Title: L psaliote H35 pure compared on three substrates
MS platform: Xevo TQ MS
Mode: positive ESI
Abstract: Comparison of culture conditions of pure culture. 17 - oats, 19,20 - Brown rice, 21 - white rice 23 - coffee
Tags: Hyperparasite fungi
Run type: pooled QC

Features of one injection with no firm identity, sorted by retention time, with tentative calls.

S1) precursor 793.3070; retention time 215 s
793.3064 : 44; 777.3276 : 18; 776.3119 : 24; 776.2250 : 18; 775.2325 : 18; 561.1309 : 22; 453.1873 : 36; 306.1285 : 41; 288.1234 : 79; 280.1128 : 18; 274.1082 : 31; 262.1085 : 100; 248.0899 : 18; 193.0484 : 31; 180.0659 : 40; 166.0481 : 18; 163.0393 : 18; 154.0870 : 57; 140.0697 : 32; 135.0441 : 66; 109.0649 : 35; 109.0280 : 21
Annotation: Fragments with one fitting formula: 154.0870 C8H12NO2+, 109.0649 C7H9O+. No formula scored well. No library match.

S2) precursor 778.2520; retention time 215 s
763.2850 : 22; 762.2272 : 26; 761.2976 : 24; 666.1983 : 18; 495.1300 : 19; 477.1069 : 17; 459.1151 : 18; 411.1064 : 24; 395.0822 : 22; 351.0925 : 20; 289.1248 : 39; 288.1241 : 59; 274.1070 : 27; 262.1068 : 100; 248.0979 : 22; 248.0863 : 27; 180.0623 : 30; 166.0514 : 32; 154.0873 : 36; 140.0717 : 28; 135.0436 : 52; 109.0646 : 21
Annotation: Fragments with one fitting formula: 154.0873 C8H12NO2+, 140.0717 C7H10NO2+. No formula scored well. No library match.

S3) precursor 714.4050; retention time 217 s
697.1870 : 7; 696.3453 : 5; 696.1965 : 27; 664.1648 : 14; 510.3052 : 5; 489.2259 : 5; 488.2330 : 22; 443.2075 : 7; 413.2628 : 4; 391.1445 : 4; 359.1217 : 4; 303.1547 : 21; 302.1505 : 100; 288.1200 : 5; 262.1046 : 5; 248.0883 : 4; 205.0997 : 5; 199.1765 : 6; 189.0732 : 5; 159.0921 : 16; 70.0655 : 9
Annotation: Fragments with one fitting formula: 159.0921 C10H11N2+, 70.0655 C4H8N+. Often a marker: 159.0921 (tryptophan immonium); isomers are possible. No formula scored well. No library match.

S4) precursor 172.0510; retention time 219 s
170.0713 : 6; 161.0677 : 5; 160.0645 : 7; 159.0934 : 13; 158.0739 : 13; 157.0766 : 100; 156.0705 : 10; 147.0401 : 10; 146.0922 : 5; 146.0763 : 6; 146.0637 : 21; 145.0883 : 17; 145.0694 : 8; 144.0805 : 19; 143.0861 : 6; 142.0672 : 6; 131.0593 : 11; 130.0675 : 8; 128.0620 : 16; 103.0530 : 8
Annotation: Precursor loses CO2 to 128.0620. No formula scored well. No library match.

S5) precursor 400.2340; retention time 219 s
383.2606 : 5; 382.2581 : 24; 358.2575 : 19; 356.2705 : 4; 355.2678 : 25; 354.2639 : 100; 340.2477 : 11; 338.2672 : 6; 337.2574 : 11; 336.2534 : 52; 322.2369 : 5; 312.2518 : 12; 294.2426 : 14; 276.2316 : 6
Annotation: Best ion formula, uncertain: C20H34NO7+. This ion alone may not settle the call.

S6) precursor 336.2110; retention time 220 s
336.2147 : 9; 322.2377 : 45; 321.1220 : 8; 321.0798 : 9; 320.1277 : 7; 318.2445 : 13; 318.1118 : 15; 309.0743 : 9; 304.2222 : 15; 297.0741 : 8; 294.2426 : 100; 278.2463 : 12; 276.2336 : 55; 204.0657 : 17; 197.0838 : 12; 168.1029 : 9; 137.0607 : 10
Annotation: No formula scored well. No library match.

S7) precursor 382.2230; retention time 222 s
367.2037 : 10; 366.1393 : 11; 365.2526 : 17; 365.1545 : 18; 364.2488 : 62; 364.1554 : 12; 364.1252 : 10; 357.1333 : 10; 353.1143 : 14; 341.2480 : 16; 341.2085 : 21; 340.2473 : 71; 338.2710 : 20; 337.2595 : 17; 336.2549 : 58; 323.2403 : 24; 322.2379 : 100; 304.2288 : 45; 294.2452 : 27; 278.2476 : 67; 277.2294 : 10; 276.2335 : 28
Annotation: Best ion formula, uncertain: C20H32NO6+.

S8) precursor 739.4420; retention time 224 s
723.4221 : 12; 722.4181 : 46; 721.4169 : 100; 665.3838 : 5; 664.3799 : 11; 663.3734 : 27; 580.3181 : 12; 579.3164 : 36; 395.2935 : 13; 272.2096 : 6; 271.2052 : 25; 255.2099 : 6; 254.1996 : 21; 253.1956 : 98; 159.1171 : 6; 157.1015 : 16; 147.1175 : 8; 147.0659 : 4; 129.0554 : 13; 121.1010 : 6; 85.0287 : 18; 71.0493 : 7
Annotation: Fragments with one fitting formula: 159.1171 C12H15+, 157.1015 C12H13+, 147.1175 C11H15+, 129.0554 C6H9O3+, 121.1010 C9H13+, 85.0287 C4H5O2+, 71.0493 C4H7O+. No formula scored well. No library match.

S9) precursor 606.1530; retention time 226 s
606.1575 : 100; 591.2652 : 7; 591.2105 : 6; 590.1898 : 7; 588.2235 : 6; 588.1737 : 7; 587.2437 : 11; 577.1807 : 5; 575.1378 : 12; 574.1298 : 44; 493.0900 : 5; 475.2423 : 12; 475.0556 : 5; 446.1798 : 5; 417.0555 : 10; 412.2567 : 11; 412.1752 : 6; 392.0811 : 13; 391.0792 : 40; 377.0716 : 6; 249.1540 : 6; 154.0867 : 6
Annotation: Fragments with one fitting formula: 154.0867 C8H12NO2+. No formula scored well. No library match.

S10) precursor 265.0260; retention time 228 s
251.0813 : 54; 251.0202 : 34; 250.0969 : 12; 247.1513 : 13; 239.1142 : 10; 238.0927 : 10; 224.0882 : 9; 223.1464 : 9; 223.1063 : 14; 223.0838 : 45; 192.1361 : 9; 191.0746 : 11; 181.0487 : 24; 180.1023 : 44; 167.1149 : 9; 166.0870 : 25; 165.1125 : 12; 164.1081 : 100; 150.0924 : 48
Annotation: No formula scored well. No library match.

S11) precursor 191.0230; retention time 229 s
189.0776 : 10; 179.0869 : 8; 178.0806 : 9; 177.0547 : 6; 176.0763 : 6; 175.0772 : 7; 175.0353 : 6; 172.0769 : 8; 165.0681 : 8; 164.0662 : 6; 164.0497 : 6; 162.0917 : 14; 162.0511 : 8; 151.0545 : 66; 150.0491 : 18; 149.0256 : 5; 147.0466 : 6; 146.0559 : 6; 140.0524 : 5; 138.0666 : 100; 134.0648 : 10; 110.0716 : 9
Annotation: No formula scored well. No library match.

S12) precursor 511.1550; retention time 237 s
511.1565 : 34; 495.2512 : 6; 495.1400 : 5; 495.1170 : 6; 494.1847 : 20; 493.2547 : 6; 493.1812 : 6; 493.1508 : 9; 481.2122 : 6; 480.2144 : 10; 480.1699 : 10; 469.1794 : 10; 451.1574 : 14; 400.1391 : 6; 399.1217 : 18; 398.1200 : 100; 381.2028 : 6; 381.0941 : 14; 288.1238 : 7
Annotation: Candidate ion formulas, none certain: C26H27N2O7S+, score 0.13. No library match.

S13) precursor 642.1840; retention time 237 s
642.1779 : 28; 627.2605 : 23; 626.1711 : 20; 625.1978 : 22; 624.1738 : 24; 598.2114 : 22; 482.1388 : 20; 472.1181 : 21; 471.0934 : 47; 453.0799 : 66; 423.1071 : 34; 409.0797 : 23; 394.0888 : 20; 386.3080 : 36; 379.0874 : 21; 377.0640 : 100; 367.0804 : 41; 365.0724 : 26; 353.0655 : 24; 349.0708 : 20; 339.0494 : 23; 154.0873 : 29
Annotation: Precursor loses H2O to 624.1738. Fragments with one fitting formula: 154.0873 C8H12NO2+. No formula scored well. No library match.

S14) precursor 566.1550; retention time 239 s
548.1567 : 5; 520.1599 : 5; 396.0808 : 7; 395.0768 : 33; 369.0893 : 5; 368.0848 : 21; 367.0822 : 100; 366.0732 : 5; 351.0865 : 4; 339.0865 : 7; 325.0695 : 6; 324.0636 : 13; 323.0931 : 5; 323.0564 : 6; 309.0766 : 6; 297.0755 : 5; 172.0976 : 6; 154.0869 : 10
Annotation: Fragments with one fitting formula: 172.0976 C8H14NO3+, 154.0869 C8H12NO2+. No formula scored well. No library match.

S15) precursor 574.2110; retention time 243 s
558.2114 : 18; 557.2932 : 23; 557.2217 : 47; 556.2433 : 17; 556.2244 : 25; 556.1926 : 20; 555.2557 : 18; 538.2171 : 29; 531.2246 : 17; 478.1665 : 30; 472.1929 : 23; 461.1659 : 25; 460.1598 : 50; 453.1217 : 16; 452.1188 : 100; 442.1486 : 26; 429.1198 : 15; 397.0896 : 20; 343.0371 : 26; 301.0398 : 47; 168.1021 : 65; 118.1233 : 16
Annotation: Fragments with one fitting formula: 118.1233 C6H16NO+. No formula scored well. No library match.

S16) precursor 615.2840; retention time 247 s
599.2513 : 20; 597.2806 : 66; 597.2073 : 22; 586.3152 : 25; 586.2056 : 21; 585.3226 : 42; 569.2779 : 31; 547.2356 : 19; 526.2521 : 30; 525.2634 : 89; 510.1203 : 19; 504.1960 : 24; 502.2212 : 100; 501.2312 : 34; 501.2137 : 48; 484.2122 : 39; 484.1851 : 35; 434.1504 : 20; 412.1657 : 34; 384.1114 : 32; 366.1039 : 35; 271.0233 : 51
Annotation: Precursor loses CH2O2 to 569.2779. No formula scored well. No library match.

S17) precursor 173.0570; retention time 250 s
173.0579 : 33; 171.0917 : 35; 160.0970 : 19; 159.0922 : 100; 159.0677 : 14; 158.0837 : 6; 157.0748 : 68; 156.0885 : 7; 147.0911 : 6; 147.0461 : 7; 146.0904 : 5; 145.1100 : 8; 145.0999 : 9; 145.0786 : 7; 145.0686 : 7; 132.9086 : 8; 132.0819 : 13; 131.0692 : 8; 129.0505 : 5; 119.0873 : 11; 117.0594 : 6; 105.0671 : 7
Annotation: No formula scored well. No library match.

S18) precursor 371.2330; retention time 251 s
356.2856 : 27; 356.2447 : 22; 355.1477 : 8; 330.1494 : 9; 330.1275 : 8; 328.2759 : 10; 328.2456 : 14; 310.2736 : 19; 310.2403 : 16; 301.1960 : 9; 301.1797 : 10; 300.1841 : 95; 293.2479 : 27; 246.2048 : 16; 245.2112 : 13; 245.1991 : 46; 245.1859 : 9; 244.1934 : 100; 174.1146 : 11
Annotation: Candidate ion formulas, none certain: C22H31N2O3+, score 0.20. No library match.

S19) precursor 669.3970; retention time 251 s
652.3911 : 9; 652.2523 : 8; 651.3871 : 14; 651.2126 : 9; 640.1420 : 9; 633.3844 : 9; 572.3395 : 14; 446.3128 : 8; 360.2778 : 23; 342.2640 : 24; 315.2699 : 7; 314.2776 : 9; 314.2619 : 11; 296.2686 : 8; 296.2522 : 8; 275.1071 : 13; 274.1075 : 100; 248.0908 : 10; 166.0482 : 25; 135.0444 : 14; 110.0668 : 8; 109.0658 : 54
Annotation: Precursor loses H2O to 651.3871. Fragments with one fitting formula: 109.0658 C7H9O+. No formula scored well. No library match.

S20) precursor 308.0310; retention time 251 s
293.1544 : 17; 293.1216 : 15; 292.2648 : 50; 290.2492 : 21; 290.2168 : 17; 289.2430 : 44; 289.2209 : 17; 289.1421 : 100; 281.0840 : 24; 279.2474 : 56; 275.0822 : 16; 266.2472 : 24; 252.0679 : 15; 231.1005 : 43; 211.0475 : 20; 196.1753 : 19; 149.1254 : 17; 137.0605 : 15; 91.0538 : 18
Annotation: Fragments with one fitting formula: 137.0605 C8H9O2+, 91.0538 C7H7+. Often a marker: 91.0538 (benzyl or tropylium); isomers are possible. No formula scored well. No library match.

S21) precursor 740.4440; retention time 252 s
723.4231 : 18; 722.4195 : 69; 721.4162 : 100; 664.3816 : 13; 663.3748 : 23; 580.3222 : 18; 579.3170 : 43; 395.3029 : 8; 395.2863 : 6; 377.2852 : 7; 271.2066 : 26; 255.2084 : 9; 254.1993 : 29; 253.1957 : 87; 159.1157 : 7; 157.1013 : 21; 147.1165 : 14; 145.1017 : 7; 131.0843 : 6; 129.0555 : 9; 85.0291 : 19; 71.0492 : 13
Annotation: Fragments with one fitting formula: 157.1013 C12H13+, 147.1165 C11H15+, 145.1017 C11H13+, 129.0555 C6H9O3+, 85.0291 C4H5O2+, 71.0492 C4H7O+. No formula scored well. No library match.

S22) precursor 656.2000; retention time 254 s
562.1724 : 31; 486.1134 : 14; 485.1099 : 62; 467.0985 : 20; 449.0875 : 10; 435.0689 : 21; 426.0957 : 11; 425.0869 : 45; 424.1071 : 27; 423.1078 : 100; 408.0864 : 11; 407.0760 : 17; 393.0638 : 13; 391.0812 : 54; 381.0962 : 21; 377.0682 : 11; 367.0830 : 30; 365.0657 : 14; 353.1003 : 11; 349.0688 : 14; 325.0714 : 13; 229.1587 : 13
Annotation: Best ion formula, uncertain: C32H34NO14+. (p = 0.72).
Peak assignments: 562.1724 = C30H28NO10+ (loss of C2H6O4); 485.1099 = C24H21O11+; 467.0985 = C24H19O10+; 449.0875 = C24H17O9+; 426.0957 = C22H18O9+•; 425.0869 = C22H17O9+; 423.1078 = C23H19O8+; 408.0864 = C22H16O8+•; 407.0760 = C22H15O8+; 391.0812 = C22H15O7+; 381.0962 = C21H17O7+; 377.0682 = C21H13O7+; 367.0830 = C20H15O7+; 365.0657 = C20H13O7+; 325.0714 = C18H13O6+; 229.1587 = C16H21O+
